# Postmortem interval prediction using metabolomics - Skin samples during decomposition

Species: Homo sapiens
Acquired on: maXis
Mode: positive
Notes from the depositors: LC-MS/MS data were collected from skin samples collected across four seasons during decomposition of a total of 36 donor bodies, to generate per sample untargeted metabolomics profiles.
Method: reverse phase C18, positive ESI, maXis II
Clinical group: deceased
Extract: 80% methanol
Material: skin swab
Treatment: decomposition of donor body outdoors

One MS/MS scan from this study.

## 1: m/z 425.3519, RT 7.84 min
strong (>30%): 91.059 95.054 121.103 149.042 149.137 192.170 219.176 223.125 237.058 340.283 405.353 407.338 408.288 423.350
Tentative composition C28H45N2O+. This ion alone may not settle the call. Much of the strong signal is not assigned to this ion.
